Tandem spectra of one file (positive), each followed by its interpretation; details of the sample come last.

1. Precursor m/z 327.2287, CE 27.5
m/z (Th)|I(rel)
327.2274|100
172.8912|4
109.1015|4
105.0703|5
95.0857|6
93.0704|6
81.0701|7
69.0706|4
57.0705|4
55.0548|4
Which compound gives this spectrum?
C20H32NaO2+; most likely C20H32O2 as [M+Na]+. No structure assigned. Estimated probability 0.74.
Assigned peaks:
- 327.2274: C20H32NaO2+ precursor
- 109.1015: C8H13+
- 105.0703: C8H9+
- 95.0857: C7H11+
- 93.0704: C7H9+
- 81.0701: C6H9+
- 69.0706: C5H9+
- 57.0705: C4H9+
- 55.0548: C4H7+
Ranked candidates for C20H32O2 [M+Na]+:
- mestanolone, CC12CCC(=O)CC1CCC1C2CCC2(C)C1CCC2(C)O (0.35)
- not listed (0.65)

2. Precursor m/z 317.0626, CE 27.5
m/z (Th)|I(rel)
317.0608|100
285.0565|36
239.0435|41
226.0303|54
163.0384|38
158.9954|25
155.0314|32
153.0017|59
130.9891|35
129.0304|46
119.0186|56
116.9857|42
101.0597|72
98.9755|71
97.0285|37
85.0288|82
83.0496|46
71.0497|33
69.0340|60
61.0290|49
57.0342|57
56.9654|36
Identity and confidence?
By mass alone: 101.0597 C5H9O2+, 97.0285 C5H5O2+, 85.0288 C4H5O2+, 83.0496 C5H7O+, 69.0340 C4H5O+.

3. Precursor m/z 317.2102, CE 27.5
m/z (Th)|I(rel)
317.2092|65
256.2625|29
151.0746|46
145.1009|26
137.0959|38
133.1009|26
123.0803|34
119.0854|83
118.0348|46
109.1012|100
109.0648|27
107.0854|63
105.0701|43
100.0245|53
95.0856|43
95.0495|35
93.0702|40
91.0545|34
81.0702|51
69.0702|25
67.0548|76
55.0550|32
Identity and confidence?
By mass alone: 145.1009 C11H13+, 137.0959 C9H13O+, 133.1009 C10H13+, 123.0803 C8H11O+, 119.0854 C9H11+, 109.1012 C8H13+, 109.0648 C7H9O+, 107.0854 C8H11+, 105.0701 C8H9+, 95.0856 C7H11+, 95.0495 C6H7O+, 93.0702 C7H9+, 91.0545 C7H7+, 81.0702 C6H9+, 69.0702 C5H9+. Possible markers: 91.0545 (benzyl or tropylium).

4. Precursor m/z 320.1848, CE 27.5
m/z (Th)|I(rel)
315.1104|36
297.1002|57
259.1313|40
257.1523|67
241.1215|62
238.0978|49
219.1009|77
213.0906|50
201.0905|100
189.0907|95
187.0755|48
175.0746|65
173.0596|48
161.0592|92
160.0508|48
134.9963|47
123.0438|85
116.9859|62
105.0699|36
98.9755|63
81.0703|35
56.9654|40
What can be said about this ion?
C18H26NO4+; most likely C18H22O4 as [M+NH4]+. No structure assigned. Estimated probability 0.74.
Assigned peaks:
- 241.1215: C16H17O2+ (loss of C2H9NO2)
- 238.0978: C16H14O2+•
- 219.1009: C13H15O3+
- 201.0905: C13H13O2+
- 189.0907: C12H13O2+
- 187.0755: C12H11O2+
- 175.0746: C11H11O2+
- 173.0596: C11H9O2+
- 161.0592: C10H9O2+
- 160.0508: C10H8O2+•
- 123.0438: C7H7O2+
- 105.0699: C8H9+
- 81.0703: C6H9+

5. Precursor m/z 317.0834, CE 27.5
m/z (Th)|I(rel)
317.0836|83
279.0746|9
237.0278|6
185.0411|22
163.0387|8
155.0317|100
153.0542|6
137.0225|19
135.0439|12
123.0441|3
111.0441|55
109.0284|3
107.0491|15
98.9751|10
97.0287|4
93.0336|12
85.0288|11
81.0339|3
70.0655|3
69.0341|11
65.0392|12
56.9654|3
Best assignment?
Neutral losses: C5H8O4 to 185.0411, C6H10O5 to 155.0317. By mass alone: 153.0542 C8H9O3+, 111.0441 C6H7O2+, 107.0491 C7H7O+, 93.0336 C6H5O+, 85.0288 C4H5O2+.

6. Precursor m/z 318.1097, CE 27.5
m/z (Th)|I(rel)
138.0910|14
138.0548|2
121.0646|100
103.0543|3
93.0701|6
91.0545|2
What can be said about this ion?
By mass alone: 138.0910 C8H12NO+, 121.0646 C8H9O+, 93.0701 C7H9+. Candidate ion formulas, none certain: C13H21NO6P+ 0.10.

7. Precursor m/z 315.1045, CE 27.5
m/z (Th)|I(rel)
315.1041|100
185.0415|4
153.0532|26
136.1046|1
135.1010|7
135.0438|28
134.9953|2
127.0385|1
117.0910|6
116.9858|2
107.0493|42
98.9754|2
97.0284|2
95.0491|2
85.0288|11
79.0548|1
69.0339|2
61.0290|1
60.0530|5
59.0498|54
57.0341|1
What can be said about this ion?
Neutral losses: C6H10O5 to 153.0532. By mass alone: 135.1010 C6H15O3+, 117.0910 C6H13O2+, 107.0493 C7H7O+, 85.0288 C4H5O2+.

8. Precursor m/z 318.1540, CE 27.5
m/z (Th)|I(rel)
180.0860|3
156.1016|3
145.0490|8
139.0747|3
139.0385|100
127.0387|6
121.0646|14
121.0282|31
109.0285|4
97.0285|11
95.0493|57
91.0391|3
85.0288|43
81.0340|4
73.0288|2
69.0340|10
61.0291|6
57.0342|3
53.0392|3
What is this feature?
[M+NH4]+ of C14H20O7; probably OCCc1ccc(OC2OC(CO)C(O)C(O)C2O)cc1 or a near isomer. Estimated probability 0.75.
Assigned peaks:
- 145.0490: C6H9O4+
- 139.0385: C7H7O3+
- 127.0387: C6H7O3+
- 121.0646: C8H9O+
- 121.0282: C7H5O2+
- 97.0285: C5H5O2+
- 95.0493: C6H7O+
- 85.0288: C4H5O2+
- 69.0340: C4H5O+
- 61.0291: C2H5O2+
Ranked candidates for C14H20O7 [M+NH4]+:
- Salidroside, OCC1OC(OCCc2ccc(O)cc2)C(O)C(O)C1O (0.18)
- OCCc1ccc(OC2OC(CO)C(O)C(O)C2O)cc1 (0.13)
- not listed (0.69)

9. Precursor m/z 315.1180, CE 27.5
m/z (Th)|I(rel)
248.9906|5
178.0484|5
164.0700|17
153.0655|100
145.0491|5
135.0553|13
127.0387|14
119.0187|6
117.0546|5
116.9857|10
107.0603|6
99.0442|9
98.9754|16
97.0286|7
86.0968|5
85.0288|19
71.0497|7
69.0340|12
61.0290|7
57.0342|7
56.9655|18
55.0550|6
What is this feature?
C13H19N2O7+; most likely C13H18N2O7 as [M+H]+. No structure assigned. Estimated probability 0.79.
Assigned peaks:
- 164.0700: C9H10NO2+
- 153.0655: C7H9N2O2+
- 145.0491: C6H9O4+
- 135.0553: C7H7N2O+
- 127.0387: C6H7O3+
- 117.0546: C5H9O3+
- 107.0603: C6H7N2+
- 99.0442: C5H7O2+
- 97.0286: C5H5O2+
- 86.0968: C5H12N+
- 85.0288: C4H5O2+
- 71.0497: C4H7O+
- 69.0340: C4H5O+
- 61.0290: C2H5O2+
- 57.0342: C3H5O+
- 55.0550: C4H7+

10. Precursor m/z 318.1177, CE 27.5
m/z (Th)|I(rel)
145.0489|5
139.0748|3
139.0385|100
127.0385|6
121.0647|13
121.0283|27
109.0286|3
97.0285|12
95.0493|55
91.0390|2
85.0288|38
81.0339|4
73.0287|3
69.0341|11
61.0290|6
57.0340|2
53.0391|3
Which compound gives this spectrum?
[M+NH4]+ of C13H16O8; a weak lead is Benzoic acid + 1O, O-Hex, O=C(O)c1ccc(OC2OC(CO)C(O)C(O)C2O)cc1 or something close to it. Likely class: Organooxygen compounds. Estimated probability 0.59.
Assigned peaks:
- 145.0489: C6H9O4+
- 139.0385: C7H7O3+
- 127.0385: C6H7O3+
- 121.0647: C8H9O+
- 121.0283: C7H5O2+
- 97.0285: C5H5O2+
- 95.0493: C6H7O+
- 85.0288: C4H5O2+
- 81.0339: C5H5O+
- 69.0341: C4H5O+
- 61.0290: C2H5O2+
Ranked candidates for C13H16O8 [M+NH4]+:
- Benzoic acid + 1O, O-Hex, O=C(O)c1ccc(OC2OC(CO)C(O)C(O)C2O)cc1 (0.14)
- glucosyl salicylate, O=C(OC1OC(CO)C(O)C(O)C1O)c1ccccc1O (0.04)
- 1-(4-Hydroxybenzoyl)glucose, O=C(OC1OC(CO)C(O)C(O)C1O)c1ccc(O)cc1 (0.04)
- not listed (0.78)

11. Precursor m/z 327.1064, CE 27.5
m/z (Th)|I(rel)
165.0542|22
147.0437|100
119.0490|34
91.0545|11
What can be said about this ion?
[M+H]+ of C15H18O8; probably Coumaroyl Hexoside, O=C(C=Cc1ccc(O)cc1)OC1OC(CO)C(O)C(O)C1O or a near isomer. Likely class: Cinnamic acids and derivatives. Estimated probability 0.79.
Assigned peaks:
- 165.0542: C9H9O3+
- 147.0437: C9H7O2+
- 119.0490: C8H7O+
- 91.0545: C7H7+
Ranked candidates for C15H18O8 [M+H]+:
- Coumaroyl Hexoside, O=C(C=Cc1ccc(O)cc1)OC1OC(CO)C(O)C(O)C1O (0.33)
- O=C(O)C=Cc1ccc(OC2OC(CO)C(O)C(O)C2O)cc1 (0.07)
- O=C(C=Cc1ccccc1O)OC1OC(CO)C(O)C(O)C1O (0.04)
- O=C(C=Cc1ccc(O)cc1)OCC1OC(O)C(O)C(O)C1O (0.03)
- O=c1ccc2c(o1)CC(OC1OC(CO)C(O)C(O)C1O)C=C2 (0.03)
- not listed (0.50)

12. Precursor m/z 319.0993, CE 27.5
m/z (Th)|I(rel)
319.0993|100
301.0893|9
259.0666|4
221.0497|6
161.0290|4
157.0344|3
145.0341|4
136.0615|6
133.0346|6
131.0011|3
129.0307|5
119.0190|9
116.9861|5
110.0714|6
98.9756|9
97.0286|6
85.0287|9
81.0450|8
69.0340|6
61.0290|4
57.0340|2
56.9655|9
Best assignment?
Neutral losses: H2O to 301.0893. By mass alone: 110.0714 C5H8N3+, 97.0286 C5H5O2+, 85.0287 C4H5O2+, 81.0450 C4H5N2+, 69.0340 C4H5O+, 57.0340 C3H5O+. Possible markers: 110.0714 (histidine immonium).

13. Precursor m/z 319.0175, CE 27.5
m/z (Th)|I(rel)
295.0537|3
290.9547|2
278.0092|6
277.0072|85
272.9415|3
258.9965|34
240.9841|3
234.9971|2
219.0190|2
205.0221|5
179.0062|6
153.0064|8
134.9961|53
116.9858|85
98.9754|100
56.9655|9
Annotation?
Reads as calcium adduct ion (CaC13H13NO4S+). Estimated probability 0.59.

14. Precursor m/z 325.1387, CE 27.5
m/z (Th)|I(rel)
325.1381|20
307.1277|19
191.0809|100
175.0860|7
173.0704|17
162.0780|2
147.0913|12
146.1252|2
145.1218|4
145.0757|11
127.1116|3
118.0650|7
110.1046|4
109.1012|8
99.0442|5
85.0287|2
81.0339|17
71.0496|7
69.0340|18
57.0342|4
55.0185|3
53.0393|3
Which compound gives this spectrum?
Likely Quinoxalinedione + 2Methyl +, Cc1cc2[nH]c(=O)c(=O)n(CC(O)C(O)C(O)CO)c2cc1C (C15H20N2O6, [M+H]+). Estimated probability 0.73.
Assigned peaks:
- 325.1381: C15H21N2O6+ precursor
- 307.1277: C15H19N2O5+ (loss of H2O)
- 191.0809: C10H11N2O2+ (*n1c(=O)c(=O)[nH]c2cc(C)c(C)cc21)
- 175.0860: C10H11N2O+
- 173.0704: C10H9N2O+
- 147.0913: C9H11N2+
- 145.0757: C9H9N2+
- 118.0650: C8H8N+
- 109.1012: C8H13+
- 99.0442: C5H7O2+
- 81.0339: C5H5O+
- 71.0496: C4H7O+
- 69.0340: C4H5O+
Ranked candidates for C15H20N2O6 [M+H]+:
- Quinoxalinedione + 2Methyl +, Cc1cc2[nH]c(=O)c(=O)n(CC(O)C(O)C(O)CO)c2cc1C (0.73)
- not listed (0.27)

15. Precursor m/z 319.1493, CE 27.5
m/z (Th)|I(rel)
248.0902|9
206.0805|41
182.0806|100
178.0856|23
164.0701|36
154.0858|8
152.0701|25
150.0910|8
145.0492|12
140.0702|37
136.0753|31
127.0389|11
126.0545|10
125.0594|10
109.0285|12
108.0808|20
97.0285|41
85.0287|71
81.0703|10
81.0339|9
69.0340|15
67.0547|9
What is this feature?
C13H23N2O7+; most likely C13H19NO7 as [M+NH4]+. No structure assigned. Estimated probability 0.89.
Assigned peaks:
- 206.0805: C11H12NO3+
- 182.0806: C9H12NO3+
- 178.0856: C10H12NO2+
- 164.0701: C9H10NO2+
- 154.0858: C8H12NO2+
- 152.0701: C8H10NO2+
- 150.0910: C9H12NO+
- 145.0492: C6H9O4+
- 140.0702: C7H10NO2+
- 136.0753: C8H10NO+
- 127.0389: C6H7O3+
- 126.0545: C6H8NO2+
- 125.0594: C7H9O2+
- 109.0285: C6H5O2+
- 108.0808: C7H10N+
- 97.0285: C5H5O2+
- 85.0287: C4H5O2+
- 81.0703: C6H9+
- 81.0339: C5H5O+
- 69.0340: C4H5O+
- 67.0547: C5H7+
Ranked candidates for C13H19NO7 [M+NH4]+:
- CCC1=C(C)C(=O)N(C2OC(CO)C(O)C(O)C2O)C1=O (0.41)
- not listed (0.59)

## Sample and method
Source given for the study: Nerium oleander
MS platform: Q Exactive
Study: Reference metabolome of Nerium oleander, several tissues, redundant spectra removed
